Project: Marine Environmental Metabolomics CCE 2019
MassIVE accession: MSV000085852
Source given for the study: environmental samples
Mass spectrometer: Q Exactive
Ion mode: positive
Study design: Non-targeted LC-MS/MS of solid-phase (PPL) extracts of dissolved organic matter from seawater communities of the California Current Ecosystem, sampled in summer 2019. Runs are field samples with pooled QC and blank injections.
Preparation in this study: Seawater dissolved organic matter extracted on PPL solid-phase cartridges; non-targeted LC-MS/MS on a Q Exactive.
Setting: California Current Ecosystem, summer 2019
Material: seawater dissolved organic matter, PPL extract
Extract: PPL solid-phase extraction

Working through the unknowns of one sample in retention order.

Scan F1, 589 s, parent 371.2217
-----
1. [268.2636:1.00]
2. [371.2225:0.65] [C23H31O4+ (precursor)]
3. [353.2115:0.29] [C23H29O3+]
4. [311.1643:0.26] [C20H23O3+]
5. [339.1591:0.23]
6. [121.1017:0.23] [C9H13+]
7. [145.1013:0.21] [C11H13+]
8. [81.0706:0.19] [C6H9+]
9. [109.1016:0.19] [C8H13+]
10. [95.0861:0.18] [C7H11+]
11. [279.1376:0.18]
12. [353.1744:0.18]
13. [171.1175:0.18] [C13H15+]
14. [161.0968:0.17] [C11H13O+]
15. [149.0966:0.17] [C10H13O+]
16. [133.1014:0.17] [C10H13+]
17. [159.1176:0.17] [C12H15+]
18. [283.1329:0.17] [C18H19O3+]
19. [173.0969:0.15]
20. [255.1373:0.15]
21. [173.1328:0.15] [C13H17+]
22. [119.0863:0.15] [C9H11+]
23. [93.0704:0.15] [C7H9+]
24. [237.1278:0.15] [C17H17O+]
25. [251.1438:0.15] [C18H19O+]
26. [201.0917:0.15] [C13H13O2+]
27. [107.0861:0.15] [C8H11+]
28. [109.0652:0.14] [C7H9O+]
-----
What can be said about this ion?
Composition C23H31O4+; not identified further.
Candidates for C23H30O4 [M+H]+, with the chance of each: 0.17 Nestoron, C=C1CC2C3CCC4=CC(=O)CCC4C3CCC2(C)C1(OC(C)=O)C(C)=O; 0.04 C=CC(=O)OC1CCC(C)(C)C(C=CC(C)=CC=CC(C)=CC(=O)O)=C1C; 0.79 something else

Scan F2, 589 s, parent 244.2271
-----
1. [227.2007:1.00] [C14H27O2+]
2. [244.2269:0.78] [C14H30NO2+ (precursor)]
3. [95.0861:0.41] [C7H11+]
4. [109.1017:0.25] [C8H13+]
5. [226.2169:0.25] [C14H28NO+]
6. [85.1019:0.19] [C6H13+]
7. [81.0706:0.12] [C6H9+]
8. [123.1171:0.12] [C9H15+]
9. [83.0862:0.12] [C6H11+]
10. [191.1799:0.11] [C14H23+]
11. [151.1485:0.11] [C11H19+]
12. [135.1173:0.10]
13. [183.1752:0.09] [C12H23O+]
14. [198.1365:0.08]
15. [184.1206:0.07]
16. [107.0858:0.07] [C8H11+]
17. [227.2230:0.07]
18. [149.1327:0.06] [C11H17+]
19. [121.1013:0.06] [C9H13+]
20. [97.1017:0.05] [C7H13+]
21. [209.1543:0.04]
22. [209.1890:0.04]
23. [226.1611:0.04]
-----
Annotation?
Likely N-lauroylethanolamine, CCCCCCCCCCCC(=O)NCCO or a close isomer (C14H29NO2, [M+H]+).

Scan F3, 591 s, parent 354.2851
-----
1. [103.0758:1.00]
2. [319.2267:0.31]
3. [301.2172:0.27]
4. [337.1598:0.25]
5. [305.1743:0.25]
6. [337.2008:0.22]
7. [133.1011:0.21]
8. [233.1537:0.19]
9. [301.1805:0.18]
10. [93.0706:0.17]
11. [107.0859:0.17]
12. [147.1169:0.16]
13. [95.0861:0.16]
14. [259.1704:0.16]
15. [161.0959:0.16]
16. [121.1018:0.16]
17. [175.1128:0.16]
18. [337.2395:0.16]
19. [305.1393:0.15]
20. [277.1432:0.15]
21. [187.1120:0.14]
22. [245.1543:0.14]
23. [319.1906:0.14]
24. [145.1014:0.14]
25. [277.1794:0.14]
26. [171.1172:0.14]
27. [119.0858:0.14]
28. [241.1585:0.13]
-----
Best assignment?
Low-mass fragments fit 147.1169 C11H15+, 145.1014 C11H13+, 133.1011 C10H13+, 121.1018 C9H13+, 119.0858 C9H11+, 107.0859 C8H11+, 103.0758 C5H11O2+, 95.0861 C7H11+, 93.0706 C7H9+.
